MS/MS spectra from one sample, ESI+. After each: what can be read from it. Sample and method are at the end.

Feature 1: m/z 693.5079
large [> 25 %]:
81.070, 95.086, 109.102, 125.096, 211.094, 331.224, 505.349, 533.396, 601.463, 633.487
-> Small ions: 125.096 C8H13O+, 109.102 C8H13+, 95.086 C7H11+, 81.070 C6H9+. tR 8.2 min.

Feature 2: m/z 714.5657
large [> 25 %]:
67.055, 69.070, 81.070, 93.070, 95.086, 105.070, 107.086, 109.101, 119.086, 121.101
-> Small ions: 121.101 C9H13+, 119.086 C9H11+, 109.101 C8H13+, 107.086 C8H11+, 105.070 C8H9+, 95.086 C7H11+, 93.070 C7H9+, 81.070 C6H9+. tR 8.5 min.

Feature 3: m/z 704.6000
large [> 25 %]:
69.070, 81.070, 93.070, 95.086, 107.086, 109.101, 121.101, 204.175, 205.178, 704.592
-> Small ions: 121.101 C9H13+, 109.101 C8H13+, 107.086 C8H11+, 95.086 C7H11+, 93.070 C7H9+, 81.070 C6H9+. tR 8.9 min.

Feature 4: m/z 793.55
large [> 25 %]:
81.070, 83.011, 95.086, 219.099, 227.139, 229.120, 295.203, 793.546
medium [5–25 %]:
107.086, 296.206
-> Small ions: 107.086 C8H11+, 95.086 C7H11+, 81.070 C6H9+. tR 8.3 min.

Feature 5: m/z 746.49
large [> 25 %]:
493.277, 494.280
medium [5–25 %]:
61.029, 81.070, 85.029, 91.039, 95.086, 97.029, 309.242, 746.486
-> Small ions: 97.029 C5H5O2+, 95.086 C7H11+, 91.039 C3H7O3+, 85.029 C4H5O2+. tR 8.7 min.

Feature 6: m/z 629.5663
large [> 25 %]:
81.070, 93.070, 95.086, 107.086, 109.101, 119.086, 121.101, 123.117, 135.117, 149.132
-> Small ions: 149.132 C11H17+, 135.117 C10H15+, 123.117 C9H15+, 121.101 C9H13+, 119.086 C9H11+, 109.101 C8H13+, 107.086 C8H11+, 95.086 C7H11+, 93.070 C7H9+, 81.070 C6H9+. tR 9.0 min.

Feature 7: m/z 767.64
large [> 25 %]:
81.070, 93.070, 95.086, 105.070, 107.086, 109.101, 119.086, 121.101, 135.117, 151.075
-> Small ions: 135.117 C10H15+, 121.101 C9H13+, 119.086 C9H11+, 109.101 C8H13+, 107.086 C8H11+, 105.070 C8H9+, 95.086 C7H11+, 93.070 C7H9+, 81.070 C6H9+. tR 9.1 min.

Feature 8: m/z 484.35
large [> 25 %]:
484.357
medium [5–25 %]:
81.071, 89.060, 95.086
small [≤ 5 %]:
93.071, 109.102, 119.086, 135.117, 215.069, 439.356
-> Small ions: 109.102 C8H13+. tR 8.5 min.

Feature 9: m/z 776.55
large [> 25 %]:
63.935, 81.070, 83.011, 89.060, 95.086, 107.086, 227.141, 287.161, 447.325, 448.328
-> Small ions: 107.086 C8H11+, 95.086 C7H11+, 89.060 C4H9O2+, 81.070 C6H9+. Often a marker: 89.060 (polyethylene glycol unit); isomers are possible. tR 8.3 min.

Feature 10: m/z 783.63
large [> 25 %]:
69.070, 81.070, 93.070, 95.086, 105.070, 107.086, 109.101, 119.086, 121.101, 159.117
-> Small ions: 159.117 C12H15+, 121.101 C9H13+, 119.086 C9H11+, 109.101 C8H13+, 107.086 C8H11+, 105.070 C8H9+, 95.086 C7H11+, 93.070 C7H9+, 81.070 C6H9+, 69.070 C5H9+. tR 9.1 min.

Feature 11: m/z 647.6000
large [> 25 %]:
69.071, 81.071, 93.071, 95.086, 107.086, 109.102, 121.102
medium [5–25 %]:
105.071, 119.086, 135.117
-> Unassigned. tR 8.9 min.

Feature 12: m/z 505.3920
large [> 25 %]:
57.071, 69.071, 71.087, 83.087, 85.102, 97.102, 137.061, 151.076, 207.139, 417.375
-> Not annotated. tR 8.8 min.

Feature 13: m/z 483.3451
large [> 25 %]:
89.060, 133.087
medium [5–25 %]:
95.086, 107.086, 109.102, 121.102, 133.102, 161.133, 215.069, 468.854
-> Small ions: 161.133 C12H17+, 133.087 C6H13O3+, 121.102 C9H13+, 107.086 C8H11+, 95.086 C7H11+. Often a marker: 133.087 (polyethylene glycol unit); isomers are possible. tR 8.6 min.

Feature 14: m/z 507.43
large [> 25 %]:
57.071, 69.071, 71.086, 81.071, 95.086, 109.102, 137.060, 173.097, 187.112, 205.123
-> Unassigned. tR 8.6 min.

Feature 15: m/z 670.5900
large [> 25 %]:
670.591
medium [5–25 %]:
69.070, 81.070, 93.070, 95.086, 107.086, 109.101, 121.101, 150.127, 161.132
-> Small ions: 161.132 C12H17+, 150.127 C10H16N+, 121.101 C9H13+, 109.101 C8H13+, 107.086 C8H11+, 95.086 C7H11+, 93.070 C7H9+, 81.070 C6H9+, 69.070 C5H9+. tR 8.9 min.

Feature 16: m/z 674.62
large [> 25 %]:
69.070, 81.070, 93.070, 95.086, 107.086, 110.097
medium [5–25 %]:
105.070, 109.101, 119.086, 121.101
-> Small ions: 121.101 C9H13+, 119.086 C9H11+, 110.097 C7H12N+, 109.101 C8H13+, 107.086 C8H11+, 105.070 C8H9+, 95.086 C7H11+, 93.070 C7H9+, 81.070 C6H9+. tR 8.9 min.

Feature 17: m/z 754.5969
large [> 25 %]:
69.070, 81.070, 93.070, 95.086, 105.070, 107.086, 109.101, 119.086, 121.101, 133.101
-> Small ions: 133.101 C10H13+, 121.101 C9H13+, 119.086 C9H11+, 109.101 C8H13+, 107.086 C8H11+, 105.070 C8H9+, 95.086 C7H11+, 93.070 C7H9+, 81.070 C6H9+. tR 9.1 min.

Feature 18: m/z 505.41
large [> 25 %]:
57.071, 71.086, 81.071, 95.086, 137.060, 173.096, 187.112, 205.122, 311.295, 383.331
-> Small ions: 137.060 C8H9O2+. tR 8.5 min.

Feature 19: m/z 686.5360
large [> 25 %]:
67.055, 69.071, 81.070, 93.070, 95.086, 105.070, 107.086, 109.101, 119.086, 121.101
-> Small ions: 121.101 C9H13+, 119.086 C9H11+, 109.101 C8H13+, 107.086 C8H11+, 105.070 C8H9+, 95.086 C7H11+, 93.070 C7H9+, 81.070 C6H9+. tR 8.5 min.

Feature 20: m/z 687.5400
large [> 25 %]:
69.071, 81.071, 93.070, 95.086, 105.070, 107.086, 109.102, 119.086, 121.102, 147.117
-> Small ions: 147.117 C11H15+, 121.102 C9H13+, 119.086 C9H11+, 109.102 C8H13+, 107.086 C8H11+, 105.070 C8H9+. tR 8.5 min.

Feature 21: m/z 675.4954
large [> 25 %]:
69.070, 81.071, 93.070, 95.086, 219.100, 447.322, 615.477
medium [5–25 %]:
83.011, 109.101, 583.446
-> Small ions: 109.101 C8H13+, 95.086 C7H11+, 93.070 C7H9+. tR 8.7 min.

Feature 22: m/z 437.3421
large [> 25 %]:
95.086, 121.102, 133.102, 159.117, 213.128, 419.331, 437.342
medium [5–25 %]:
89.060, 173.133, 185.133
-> Small ions: 173.133 C13H17+, 159.117 C12H15+, 133.102 C10H13+, 121.102 C9H13+, 95.086 C7H11+, 89.060 C4H9O2+. Often a marker: 89.060 (polyethylene glycol unit); isomers are possible. tR 8.3 min.

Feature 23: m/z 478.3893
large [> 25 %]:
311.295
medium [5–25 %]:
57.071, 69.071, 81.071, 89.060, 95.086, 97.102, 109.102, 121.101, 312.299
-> Small ions: 121.101 C9H13+, 97.102 C7H13+, 95.086 C7H11+. tR 8.5 min.

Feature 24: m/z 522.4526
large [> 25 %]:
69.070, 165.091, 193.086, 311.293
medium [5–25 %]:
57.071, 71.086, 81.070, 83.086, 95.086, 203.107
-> Small ions: 165.091 C10H13O2+, 95.086 C7H11+, 83.086 C6H11+, 81.070 C6H9+, 71.086 C5H11+, 69.070 C5H9+. tR 9.3 min.

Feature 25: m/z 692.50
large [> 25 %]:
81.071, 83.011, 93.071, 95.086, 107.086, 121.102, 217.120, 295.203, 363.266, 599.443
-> Small ions: 121.102 C9H13+. tR 8.5 min.

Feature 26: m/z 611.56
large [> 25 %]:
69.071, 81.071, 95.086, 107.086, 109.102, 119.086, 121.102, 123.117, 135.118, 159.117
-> No confident match or formula. tR 8.8 min.

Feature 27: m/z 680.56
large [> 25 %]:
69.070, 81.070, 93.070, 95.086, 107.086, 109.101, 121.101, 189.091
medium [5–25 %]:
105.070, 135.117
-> Small ions: 135.117 C10H15+, 121.101 C9H13+, 109.101 C8H13+, 107.086 C8H11+, 105.070 C8H9+, 93.070 C7H9+, 81.070 C6H9+, 69.070 C5H9+. tR 9.4 min.

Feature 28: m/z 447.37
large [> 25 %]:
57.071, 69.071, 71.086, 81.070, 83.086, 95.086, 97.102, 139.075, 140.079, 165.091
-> Small ions: 165.091 C10H13O2+, 139.075 C8H11O2+, 97.102 C7H13+, 95.086 C7H11+, 83.086 C6H11+. tR 9.0 min.

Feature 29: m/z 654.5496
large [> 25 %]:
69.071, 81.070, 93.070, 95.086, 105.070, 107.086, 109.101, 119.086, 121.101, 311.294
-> Small ions: 121.101 C9H13+, 119.086 C9H11+, 109.101 C8H13+, 107.086 C8H11+, 105.070 C8H9+, 95.086 C7H11+, 93.070 C7H9+, 81.070 C6H9+. tR 9.4 min.

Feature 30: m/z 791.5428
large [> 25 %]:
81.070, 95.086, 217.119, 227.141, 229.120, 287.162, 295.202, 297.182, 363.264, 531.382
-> Small ions: 95.086 C7H11+, 81.070 C6H9+. tR 8.2 min.

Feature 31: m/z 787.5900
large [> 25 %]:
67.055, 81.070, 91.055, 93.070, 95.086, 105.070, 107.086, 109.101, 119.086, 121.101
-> Small ions: 121.101 C9H13+, 119.086 C9H11+, 109.101 C8H13+, 107.086 C8H11+, 105.070 C8H9+, 95.086 C7H11+, 93.070 C7H9+, 91.055 C7H7+, 81.070 C6H9+. Often a marker: 91.055 (benzyl or tropylium); isomers are possible. tR 8.3 min.

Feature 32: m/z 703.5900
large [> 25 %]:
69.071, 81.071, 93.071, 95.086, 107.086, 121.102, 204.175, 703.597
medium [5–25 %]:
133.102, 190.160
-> No confident match or formula. tR 8.8 min.

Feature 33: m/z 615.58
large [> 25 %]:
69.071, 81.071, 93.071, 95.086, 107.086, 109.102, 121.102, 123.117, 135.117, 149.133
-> Not annotated. tR 8.8 min.

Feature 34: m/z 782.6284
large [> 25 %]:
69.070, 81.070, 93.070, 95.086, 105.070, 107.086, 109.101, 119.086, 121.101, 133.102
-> Small ions: 133.102 C10H13+, 121.101 C9H13+, 119.086 C9H11+, 109.101 C8H13+, 107.086 C8H11+, 105.070 C8H9+, 95.086 C7H11+, 93.070 C7H9+, 81.070 C6H9+. tR 9.1 min.

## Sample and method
Source: Euphorbiaceae
Acquired on: Q-Exactive Plus
Preparation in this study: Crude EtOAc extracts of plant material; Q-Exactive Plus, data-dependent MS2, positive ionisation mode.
Setting: New Caledonia
Material: plant crude extract
Extract: ethyl acetate
Method: Q-Exactive Plus, ddMS2, positive mode
Project: New Caledonian Euphorbiaceae part1
